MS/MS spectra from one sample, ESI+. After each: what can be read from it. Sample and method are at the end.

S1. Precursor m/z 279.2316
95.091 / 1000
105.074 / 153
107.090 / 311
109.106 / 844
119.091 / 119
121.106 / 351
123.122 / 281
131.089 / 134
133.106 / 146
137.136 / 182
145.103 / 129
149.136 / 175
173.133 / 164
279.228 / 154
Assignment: The ion is C18H31O2+. A better scan would help confirm this. Some main peaks are unassigned, so the spectrum may be mixed. RT 7.1 min.

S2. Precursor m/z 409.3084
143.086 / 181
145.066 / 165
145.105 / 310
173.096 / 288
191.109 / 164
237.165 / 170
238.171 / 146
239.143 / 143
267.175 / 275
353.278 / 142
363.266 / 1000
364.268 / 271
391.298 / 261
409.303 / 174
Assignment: Tentative composition C28H41O2+. A better scan would help confirm this. RT 7.1 min.

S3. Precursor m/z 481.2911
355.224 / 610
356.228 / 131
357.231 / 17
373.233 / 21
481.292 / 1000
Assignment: Likely formula C28H42O5 ([M+Na]+, ion C28H42NaO5+). A better scan would help confirm this. (p = 0.74). RT 7.3 min.
Peak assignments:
  m/z 355.224 C21H32NaO3+ loss of C7H10O2
  m/z 481.292 C28H42NaO5+ (precursor)
Chance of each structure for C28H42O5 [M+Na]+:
  Chaxine B, CC(C)C(C)C=CC(C)C1CCC2C(=CC(=O)OC3(C)CCC(O)CC3=O)C(=O)CCC21C (0.29)
  none of these (0.71)

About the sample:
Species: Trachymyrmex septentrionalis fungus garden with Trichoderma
Acquired on: impact
Material: fungus garden
Treatment: Trichoderma sp. JKS1884
Extract: dichloromethane-methanol 2:1
Data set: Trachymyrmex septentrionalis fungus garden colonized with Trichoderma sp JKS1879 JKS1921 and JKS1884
